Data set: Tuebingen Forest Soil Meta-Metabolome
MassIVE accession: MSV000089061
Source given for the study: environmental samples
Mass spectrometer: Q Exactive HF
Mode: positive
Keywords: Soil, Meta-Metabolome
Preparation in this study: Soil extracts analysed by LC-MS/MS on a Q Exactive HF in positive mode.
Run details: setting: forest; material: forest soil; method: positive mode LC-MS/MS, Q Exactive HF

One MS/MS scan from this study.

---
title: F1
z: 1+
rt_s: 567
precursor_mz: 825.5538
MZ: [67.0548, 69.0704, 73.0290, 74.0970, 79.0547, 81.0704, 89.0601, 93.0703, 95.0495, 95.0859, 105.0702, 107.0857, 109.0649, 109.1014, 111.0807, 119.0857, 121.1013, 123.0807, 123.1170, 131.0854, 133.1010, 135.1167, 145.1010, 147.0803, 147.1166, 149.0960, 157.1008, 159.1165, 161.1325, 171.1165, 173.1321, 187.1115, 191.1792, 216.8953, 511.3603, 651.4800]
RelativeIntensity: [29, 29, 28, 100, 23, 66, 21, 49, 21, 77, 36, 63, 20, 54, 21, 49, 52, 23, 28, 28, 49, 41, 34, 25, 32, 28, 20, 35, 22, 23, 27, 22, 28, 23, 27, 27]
By mass alone: 161.1325 C12H17+, 123.0807 C8H11O+, 119.0857 C9H11+, 111.0807 C7H11O+, 109.1014 C8H13+, 109.0649 C7H9O+, 107.0857 C8H11+, 105.0702 C8H9+, 95.0859 C7H11+, 95.0495 C6H7O+, 93.0703 C7H9+, 89.0601 C4H9O2+, 81.0704 C6H9+, 79.0547 C6H7+, 74.0970 C4H12N+, 73.0290 C3H5O2+, 69.0704 C5H9+, 67.0548 C5H7+.
